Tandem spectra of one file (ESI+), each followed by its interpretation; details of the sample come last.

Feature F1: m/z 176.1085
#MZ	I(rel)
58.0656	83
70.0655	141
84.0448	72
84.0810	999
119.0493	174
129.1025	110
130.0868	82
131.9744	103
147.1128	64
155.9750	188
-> By mass alone: 84.0810 C5H10N+, 84.0448 C4H6NO+, 70.0655 C4H8N+, 58.0656 C3H8N+. Often a marker: 84.0810 (lysine or pipecolate immonium); isomers are possible. Formula: undetermined. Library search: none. Eluted at 12 s.

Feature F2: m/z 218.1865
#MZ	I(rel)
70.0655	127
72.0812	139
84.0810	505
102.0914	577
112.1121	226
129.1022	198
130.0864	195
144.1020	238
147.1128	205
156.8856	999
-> C10H24N3O2+; most likely C10H23N3O2 as [M+H]+. No structure assigned. (p = 0.73). Eluted at 15 s.
Peak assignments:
  147.1128 = C6H15N2O2+ (loss of C4H9N)
  144.1020 = C7H14NO2+ (loss of C3H10N2)
  130.0864 = C6H12NO2+ (loss of C4H12N2)
  129.1022 = C6H13N2O+ (loss of C4H11NO)
  112.1121 = C7H14N+
  102.0914 = C5H12NO+
  84.0810 = C5H10N+
  72.0812 = C4H10N+
  70.0655 = C4H8N+
Chance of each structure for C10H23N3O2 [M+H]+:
  Spermic acid 1, NCCCNCCCCNCCC(=O)O, p=38%
  3-hydroxypropionyl spermidine, NCCCNCCCCNC(=O)CCO, p=5%
  other, p=57%

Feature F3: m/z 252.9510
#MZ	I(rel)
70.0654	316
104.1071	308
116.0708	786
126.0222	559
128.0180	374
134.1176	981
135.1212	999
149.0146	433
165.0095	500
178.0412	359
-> Formula: undetermined. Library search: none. Eluted at 17 s.

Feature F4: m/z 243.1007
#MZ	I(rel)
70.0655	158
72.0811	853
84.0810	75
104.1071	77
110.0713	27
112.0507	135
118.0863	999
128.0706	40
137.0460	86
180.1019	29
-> By mass alone: 137.0460 C5H5N4O+, 118.0863 C5H12NO2+, 112.0507 C4H6N3O+, 104.1071 C5H14NO+, 84.0810 C5H10N+, 72.0811 C4H10N+, 70.0655 C4H8N+. Often a marker: 70.0655 (proline immonium); isomers are possible. Formula: undetermined. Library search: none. Eluted at 19 s.

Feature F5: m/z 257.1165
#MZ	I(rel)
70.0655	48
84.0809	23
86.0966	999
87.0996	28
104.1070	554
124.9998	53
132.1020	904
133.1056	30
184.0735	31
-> By mass alone: 132.1020 C6H14NO2+, 104.1070 C5H14NO+, 86.0966 C5H12N+. Often a marker: 104.1070 (choline); isomers are possible. Candidate ion formulas, none certain: C8H21N2O5S+, score 0.10; C10H18N4O2P+, score 0.09. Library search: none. Eluted at 22 s.

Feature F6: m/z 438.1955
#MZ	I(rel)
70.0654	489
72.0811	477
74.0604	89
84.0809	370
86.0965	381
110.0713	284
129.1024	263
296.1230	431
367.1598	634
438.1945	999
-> C17H29N5NaO7+; most likely C17H29N5O7 as [M+Na]+. No structure assigned. Another ion of the same compound would help confirm this. (p = 0.76). Eluted at 40 s.
Peak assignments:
  438.1945 = C17H29N5NaO7+ precursor
  367.1598 = C14H24N4NaO6+ (loss of C3H5NO)
  129.1024 = C6H13N2O+
  110.0713 = C5H8N3+
  86.0965 = C5H12N+
  84.0809 = C5H10N+
  74.0604 = C3H8NO+
  72.0811 = C4H10N+
  70.0654 = C4H8N+

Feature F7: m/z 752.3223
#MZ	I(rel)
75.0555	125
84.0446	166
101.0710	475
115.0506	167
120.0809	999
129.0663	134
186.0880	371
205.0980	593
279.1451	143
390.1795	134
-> Best ion formula, uncertain: C31H46N9O13+. (p = 0.59). Eluted at 45 s.
Peak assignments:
  390.1795 = C19H20N9O+
  205.0980 = C11H13N2O2+
  186.0880 = C7H12N3O3+
  129.0663 = C5H9N2O2+
  120.0809 = C8H10N+
  115.0506 = C4H7N2O2+
  101.0710 = C4H9N2O+
  84.0446 = C4H6NO+
  75.0555 = C2H7N2O+

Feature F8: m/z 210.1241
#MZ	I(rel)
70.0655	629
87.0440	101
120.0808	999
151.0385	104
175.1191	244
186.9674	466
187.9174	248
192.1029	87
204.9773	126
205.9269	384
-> Best ion formula, uncertain: C10H16N3O2+. This scan alone may not settle the call. (p = 0.71). Eluted at 59 s.
Peak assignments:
  120.0808 = C8H10N+ (loss of C2H6N2O2)
  87.0440 = C4H7O2+
  70.0655 = C4H8N+
